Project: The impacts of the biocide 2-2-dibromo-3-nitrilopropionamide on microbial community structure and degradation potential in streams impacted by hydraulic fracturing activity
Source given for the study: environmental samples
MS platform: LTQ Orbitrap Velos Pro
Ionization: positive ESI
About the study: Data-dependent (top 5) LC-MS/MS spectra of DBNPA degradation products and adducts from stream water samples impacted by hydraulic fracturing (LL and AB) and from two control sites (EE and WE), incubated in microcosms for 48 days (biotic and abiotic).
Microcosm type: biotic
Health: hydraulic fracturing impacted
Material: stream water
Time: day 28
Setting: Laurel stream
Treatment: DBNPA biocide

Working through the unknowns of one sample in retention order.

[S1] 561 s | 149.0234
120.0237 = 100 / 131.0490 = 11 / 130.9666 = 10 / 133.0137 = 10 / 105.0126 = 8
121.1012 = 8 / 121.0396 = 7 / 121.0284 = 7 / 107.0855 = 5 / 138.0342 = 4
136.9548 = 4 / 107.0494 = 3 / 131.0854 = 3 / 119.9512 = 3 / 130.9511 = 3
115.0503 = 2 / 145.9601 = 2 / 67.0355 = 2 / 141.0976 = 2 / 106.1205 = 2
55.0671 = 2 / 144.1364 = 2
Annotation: Not annotated.

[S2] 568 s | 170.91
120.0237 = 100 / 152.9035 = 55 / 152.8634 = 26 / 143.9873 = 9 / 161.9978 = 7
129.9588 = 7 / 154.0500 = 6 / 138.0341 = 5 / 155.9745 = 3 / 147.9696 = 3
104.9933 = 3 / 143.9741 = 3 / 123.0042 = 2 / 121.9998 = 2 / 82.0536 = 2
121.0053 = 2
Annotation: Likely inorganic or metal-containing ion.

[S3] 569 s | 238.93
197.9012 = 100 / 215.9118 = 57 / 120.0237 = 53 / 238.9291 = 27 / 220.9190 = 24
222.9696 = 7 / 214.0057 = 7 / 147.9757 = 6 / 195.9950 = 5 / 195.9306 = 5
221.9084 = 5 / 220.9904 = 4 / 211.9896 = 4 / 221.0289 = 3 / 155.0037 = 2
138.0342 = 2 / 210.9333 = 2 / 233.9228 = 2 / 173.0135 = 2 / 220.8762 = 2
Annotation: Likely inorganic or metal-containing ion.

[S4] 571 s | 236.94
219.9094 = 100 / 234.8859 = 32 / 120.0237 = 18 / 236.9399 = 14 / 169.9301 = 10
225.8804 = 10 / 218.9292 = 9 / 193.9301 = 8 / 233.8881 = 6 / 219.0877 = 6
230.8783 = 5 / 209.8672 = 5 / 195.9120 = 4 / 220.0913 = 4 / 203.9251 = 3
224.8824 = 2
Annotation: Likely inorganic or metal-containing ion.

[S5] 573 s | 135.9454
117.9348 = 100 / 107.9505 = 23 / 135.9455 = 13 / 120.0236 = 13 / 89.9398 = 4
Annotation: Likely inorganic or metal-containing ion.

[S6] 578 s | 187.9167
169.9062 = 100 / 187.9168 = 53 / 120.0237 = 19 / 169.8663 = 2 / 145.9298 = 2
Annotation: Likely inorganic or metal-containing ion.

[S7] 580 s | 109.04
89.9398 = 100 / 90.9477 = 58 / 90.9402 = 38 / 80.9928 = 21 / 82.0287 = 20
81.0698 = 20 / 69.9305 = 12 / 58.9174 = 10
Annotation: No annotation.

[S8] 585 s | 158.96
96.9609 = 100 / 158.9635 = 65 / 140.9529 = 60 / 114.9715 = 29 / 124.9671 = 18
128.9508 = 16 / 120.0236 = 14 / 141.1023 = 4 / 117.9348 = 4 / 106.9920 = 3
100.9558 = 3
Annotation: Likely inorganic or metal-containing ion.

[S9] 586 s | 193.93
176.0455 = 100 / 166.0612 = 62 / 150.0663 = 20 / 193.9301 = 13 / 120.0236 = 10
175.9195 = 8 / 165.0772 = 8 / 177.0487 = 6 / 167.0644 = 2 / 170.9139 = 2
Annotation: Likely inorganic or metal-containing ion. A better scan would help confirm this.

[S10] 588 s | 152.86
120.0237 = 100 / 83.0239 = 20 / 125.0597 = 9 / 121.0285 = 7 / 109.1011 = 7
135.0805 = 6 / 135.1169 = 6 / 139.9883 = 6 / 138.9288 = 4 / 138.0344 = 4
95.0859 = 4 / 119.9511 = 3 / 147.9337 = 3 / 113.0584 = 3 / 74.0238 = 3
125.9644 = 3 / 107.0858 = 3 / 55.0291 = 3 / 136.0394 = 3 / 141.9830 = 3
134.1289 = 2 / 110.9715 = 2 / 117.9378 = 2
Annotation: No confident match or formula.

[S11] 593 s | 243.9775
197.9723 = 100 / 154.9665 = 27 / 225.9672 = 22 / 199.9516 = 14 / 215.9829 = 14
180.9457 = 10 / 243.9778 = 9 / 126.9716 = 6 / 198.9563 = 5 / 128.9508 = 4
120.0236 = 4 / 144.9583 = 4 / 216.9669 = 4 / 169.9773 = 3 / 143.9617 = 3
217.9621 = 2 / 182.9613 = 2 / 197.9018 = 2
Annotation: Likely inorganic or metal-containing ion.

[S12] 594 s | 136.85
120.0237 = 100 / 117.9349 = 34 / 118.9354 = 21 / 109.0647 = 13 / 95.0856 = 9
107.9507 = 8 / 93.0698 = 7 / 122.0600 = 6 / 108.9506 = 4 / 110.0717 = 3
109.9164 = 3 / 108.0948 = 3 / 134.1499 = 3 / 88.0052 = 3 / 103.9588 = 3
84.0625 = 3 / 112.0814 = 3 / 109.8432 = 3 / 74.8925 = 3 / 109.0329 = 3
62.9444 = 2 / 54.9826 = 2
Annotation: No confident match or formula.

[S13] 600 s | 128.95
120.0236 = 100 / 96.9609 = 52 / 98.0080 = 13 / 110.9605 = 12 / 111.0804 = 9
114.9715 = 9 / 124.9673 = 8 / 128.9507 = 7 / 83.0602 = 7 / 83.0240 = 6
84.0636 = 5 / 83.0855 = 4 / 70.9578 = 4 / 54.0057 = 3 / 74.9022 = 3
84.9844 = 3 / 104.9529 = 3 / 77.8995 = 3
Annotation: Likely inorganic or metal-containing ion.

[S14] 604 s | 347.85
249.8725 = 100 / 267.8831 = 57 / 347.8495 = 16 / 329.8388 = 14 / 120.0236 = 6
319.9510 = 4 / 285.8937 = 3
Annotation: Likely inorganic or metal-containing ion.

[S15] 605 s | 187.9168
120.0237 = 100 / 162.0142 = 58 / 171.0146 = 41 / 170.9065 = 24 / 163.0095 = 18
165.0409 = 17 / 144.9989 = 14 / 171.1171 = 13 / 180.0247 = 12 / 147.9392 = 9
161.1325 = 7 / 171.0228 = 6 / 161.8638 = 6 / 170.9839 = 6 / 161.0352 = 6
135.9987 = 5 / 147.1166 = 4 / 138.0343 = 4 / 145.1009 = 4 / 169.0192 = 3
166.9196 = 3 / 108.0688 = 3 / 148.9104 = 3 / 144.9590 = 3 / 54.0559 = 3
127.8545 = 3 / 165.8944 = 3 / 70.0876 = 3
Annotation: Unknown.

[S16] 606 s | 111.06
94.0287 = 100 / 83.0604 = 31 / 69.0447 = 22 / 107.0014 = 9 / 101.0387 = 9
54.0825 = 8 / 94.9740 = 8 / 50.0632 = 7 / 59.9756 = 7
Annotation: Unknown.

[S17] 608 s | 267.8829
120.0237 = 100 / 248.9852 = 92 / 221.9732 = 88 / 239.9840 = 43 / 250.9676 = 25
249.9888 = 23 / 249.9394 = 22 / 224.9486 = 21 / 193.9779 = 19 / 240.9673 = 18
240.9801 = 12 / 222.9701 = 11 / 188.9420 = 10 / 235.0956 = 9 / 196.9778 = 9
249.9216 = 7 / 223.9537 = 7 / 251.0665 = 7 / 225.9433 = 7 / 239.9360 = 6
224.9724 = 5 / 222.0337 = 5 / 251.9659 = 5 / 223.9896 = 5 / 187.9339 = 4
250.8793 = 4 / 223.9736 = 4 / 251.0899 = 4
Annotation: Likely inorganic or metal-containing ion.

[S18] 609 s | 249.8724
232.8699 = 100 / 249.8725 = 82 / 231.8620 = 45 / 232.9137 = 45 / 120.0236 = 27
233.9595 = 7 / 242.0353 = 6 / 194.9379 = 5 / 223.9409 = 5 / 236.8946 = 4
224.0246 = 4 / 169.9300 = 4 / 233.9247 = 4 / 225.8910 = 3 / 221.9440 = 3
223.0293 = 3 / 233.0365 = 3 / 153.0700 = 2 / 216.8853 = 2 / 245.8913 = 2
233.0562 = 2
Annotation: Likely inorganic or metal-containing ion.

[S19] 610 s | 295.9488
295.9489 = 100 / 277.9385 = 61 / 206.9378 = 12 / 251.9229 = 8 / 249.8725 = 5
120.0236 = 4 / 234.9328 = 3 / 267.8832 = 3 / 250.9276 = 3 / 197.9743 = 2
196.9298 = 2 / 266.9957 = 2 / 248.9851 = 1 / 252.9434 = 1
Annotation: Likely inorganic or metal-containing ion.
